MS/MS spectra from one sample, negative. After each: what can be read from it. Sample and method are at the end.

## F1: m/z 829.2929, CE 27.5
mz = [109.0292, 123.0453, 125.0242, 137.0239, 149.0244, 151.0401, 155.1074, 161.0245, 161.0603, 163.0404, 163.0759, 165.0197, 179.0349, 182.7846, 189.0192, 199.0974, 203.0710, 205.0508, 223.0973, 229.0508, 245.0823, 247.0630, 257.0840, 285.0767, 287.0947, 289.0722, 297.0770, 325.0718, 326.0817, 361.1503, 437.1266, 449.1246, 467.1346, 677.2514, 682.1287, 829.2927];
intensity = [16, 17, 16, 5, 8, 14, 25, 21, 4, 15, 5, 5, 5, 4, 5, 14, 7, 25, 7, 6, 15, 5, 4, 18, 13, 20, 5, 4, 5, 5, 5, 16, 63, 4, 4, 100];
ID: C41H49O18-; most likely C41H50O18 as [M-H]-. No structure assigned. Estimated probability 0.83.

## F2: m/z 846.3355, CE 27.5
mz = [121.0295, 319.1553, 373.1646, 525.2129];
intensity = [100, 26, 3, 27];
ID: C45H52NO15-; most likely C44H51NO13 as [M+HCOO]-. No structure assigned. Class: Prenol lipids. Estimated probability 0.72.
Chance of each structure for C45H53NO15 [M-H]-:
  CC(=O)OC1C(=O)C2(C)C(O)CC3OCC3(OC(C)=O)C2C(OC(=O)c2ccccc2)C2(O)CC(OC(=O)C(O)C(NC(=O)C3(C)OC3C)c3ccccc3)C(C)=C1C2(C)C (0.08)
  CC(=O)OC1C(=O)C2(C)C(O)CC3OCC3(OC(C)=O)C2C(OC(=O)c2ccccc2)C2(O)CC(OC(=O)C(O)C(NC(=O)C(C)=CCO)c3ccccc3)C(C)=C1C2(C)C (in silico) (0.04)
  CC(=O)OC1C(=O)C2(C)C(O)CC3OCC3(OC(C)=O)C2C(OC(=O)c2ccccc2)C2(O)CC(OC(=O)C(O)C(NC(=O)CCCC=O)c3ccccc3)C(C)=C1C2(C)C (0.04)
  something else (0.84)

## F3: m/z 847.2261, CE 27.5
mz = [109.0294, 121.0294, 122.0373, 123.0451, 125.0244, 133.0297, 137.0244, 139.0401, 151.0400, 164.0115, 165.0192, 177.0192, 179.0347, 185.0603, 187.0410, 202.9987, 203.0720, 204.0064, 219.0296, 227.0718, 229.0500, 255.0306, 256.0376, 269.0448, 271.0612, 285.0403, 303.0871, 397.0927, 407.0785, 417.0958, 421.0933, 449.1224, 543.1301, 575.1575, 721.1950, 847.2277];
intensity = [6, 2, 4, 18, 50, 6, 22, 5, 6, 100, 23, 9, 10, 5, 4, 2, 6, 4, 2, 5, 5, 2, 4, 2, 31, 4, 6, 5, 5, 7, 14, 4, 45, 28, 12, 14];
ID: Fragments with one fitting formula: 125.0244 C6H5O3-, 123.0451 C7H7O2-, 109.0294 C6H5O2-.

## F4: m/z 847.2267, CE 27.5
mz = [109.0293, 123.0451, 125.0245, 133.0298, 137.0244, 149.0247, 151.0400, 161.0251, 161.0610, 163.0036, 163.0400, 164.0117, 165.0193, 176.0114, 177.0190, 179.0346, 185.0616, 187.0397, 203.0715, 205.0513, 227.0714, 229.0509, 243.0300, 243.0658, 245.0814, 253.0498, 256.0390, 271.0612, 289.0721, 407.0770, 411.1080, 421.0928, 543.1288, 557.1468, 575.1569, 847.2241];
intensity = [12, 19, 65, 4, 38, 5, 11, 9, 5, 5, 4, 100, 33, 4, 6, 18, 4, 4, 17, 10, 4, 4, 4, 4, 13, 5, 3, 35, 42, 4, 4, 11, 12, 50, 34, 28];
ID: Fragments with one fitting formula: 125.0245 C6H5O3-, 123.0451 C7H7O2-, 109.0293 C6H5O2-.

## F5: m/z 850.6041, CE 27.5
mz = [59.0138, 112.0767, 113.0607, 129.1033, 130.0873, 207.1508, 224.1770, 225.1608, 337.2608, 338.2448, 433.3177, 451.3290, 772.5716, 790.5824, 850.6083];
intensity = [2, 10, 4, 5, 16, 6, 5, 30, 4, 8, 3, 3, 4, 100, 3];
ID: Mass differences fit C2H4O2 to 790.5824. Fragments with one fitting formula: 130.0873 C6H12NO2-, 129.1033 C6H13N2O-, 112.0767 C6H10NO-.

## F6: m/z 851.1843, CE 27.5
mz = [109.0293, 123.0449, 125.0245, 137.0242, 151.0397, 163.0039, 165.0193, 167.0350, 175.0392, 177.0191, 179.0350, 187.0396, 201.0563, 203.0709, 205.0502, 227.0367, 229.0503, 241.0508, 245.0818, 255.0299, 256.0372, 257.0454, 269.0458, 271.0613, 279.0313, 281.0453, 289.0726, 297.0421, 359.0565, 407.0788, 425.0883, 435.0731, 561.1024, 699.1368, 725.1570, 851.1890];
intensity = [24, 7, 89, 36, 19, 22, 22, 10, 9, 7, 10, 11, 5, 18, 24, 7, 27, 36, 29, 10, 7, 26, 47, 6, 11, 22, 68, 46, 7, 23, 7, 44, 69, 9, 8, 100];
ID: Fragments with one fitting formula: 151.0397 C8H7O3-, 137.0242 C7H5O3-, 125.0245 C6H5O3-, 123.0449 C7H7O2-, 109.0293 C6H5O2-. Commonly read as 137.0242 (hydroxybenzoate), though other structures fit.

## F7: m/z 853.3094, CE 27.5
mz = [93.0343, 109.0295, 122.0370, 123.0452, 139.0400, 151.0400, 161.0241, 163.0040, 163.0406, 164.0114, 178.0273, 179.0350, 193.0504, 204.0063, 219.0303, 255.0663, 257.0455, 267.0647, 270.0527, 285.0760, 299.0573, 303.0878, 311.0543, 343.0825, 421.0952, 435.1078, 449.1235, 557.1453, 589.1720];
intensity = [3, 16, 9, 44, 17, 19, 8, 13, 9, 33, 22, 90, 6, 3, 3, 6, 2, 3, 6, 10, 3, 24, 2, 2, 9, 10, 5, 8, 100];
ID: Fragments with one fitting formula: 139.0400 C7H7O3-, 123.0452 C7H7O2-, 109.0295 C6H5O2-.

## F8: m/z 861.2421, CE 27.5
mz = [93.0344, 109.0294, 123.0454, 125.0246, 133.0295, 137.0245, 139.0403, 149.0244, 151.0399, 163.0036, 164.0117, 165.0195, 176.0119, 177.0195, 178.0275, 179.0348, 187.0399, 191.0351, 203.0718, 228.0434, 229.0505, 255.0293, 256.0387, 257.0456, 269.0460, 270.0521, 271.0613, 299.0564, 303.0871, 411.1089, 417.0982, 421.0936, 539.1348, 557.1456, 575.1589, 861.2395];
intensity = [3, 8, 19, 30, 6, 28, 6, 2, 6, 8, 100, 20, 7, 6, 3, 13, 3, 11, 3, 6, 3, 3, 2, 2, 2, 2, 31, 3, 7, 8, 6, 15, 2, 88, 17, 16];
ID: Fragments with one fitting formula: 151.0399 C8H7O3-, 139.0403 C7H7O3-, 125.0246 C6H5O3-, 123.0454 C7H7O2-, 109.0294 C6H5O2-.

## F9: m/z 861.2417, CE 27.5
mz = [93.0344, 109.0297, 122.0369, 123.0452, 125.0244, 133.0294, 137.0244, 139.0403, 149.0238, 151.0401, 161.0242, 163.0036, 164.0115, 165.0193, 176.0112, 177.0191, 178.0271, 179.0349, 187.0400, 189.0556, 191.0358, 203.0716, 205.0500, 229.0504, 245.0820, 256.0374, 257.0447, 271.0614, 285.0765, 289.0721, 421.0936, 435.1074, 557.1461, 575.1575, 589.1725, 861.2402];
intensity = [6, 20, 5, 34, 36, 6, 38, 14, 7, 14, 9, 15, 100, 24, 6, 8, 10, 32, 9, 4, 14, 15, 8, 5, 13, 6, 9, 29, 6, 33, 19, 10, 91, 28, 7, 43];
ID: Fragments with one fitting formula: 139.0403 C7H7O3-, 125.0244 C6H5O3-, 123.0452 C7H7O2-, 109.0297 C6H5O2-, 93.0344 C6H5O-.

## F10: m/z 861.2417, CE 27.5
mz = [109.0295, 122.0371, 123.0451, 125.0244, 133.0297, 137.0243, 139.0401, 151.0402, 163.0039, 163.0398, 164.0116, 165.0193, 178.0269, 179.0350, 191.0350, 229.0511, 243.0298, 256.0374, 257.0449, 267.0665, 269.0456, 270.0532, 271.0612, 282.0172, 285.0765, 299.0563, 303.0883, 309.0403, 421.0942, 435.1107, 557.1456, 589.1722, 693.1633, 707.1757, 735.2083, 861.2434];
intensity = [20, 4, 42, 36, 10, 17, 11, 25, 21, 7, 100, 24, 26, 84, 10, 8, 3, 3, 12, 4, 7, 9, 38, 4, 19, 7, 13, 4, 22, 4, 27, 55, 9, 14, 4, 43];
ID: Fragments with one fitting formula: 139.0401 C7H7O3-, 137.0243 C7H5O3-, 125.0244 C6H5O3-, 123.0451 C7H7O2-, 109.0295 C6H5O2-. Commonly read as 137.0243 (hydroxybenzoate), though other structures fit.

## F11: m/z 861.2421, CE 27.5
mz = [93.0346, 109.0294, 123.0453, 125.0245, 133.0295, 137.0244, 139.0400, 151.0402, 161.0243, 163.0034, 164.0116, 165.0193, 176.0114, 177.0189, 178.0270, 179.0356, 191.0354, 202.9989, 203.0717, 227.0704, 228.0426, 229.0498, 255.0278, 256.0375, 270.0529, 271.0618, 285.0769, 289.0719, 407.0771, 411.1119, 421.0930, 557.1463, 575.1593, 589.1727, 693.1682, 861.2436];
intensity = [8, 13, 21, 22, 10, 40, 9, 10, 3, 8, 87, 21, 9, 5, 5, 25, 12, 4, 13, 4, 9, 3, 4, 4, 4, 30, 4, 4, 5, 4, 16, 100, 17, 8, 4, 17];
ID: Fragments with one fitting formula: 139.0400 C7H7O3-, 125.0245 C6H5O3-, 123.0453 C7H7O2-, 109.0294 C6H5O2-, 93.0346 C6H5O-.

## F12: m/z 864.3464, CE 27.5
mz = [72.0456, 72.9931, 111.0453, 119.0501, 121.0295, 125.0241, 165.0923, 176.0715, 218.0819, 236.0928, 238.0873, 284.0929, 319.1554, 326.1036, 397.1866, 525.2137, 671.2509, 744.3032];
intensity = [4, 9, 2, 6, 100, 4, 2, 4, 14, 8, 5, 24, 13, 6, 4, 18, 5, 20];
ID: Ion formula probably C45H54NO16-. Estimated probability 0.71.

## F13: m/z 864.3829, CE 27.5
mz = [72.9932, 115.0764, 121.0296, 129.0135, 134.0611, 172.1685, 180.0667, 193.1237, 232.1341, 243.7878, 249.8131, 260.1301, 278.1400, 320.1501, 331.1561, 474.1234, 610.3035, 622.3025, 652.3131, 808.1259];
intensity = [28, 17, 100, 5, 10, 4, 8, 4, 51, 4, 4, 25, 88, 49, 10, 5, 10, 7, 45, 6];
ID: Fragments with one fitting formula: 115.0764 C6H11O2-, 72.9932 C2HO3-.

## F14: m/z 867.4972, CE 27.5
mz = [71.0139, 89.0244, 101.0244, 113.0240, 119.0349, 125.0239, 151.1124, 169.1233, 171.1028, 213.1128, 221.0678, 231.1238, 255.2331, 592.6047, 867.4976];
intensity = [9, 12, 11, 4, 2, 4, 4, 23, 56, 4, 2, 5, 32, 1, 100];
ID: Fragments with one fitting formula: 171.1028 C9H15O3-, 169.1233 C10H17O2-, 101.0244 C4H5O3-, 89.0244 C3H5O3-, 71.0139 C3H3O2-. Commonly read as 89.0244 (lactate), though other structures fit.

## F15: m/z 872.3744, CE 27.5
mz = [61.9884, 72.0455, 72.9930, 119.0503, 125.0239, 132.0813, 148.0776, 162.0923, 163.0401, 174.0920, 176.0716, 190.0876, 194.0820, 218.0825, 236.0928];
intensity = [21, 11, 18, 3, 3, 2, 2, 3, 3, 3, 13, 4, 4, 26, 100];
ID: Fragments with one fitting formula: 72.9930 C2HO3-, 72.0455 C3H6NO-.

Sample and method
Organism listed for the study: Taxus wallichiana var. chinensis
Mass spectrometer: Q Exactive
Project: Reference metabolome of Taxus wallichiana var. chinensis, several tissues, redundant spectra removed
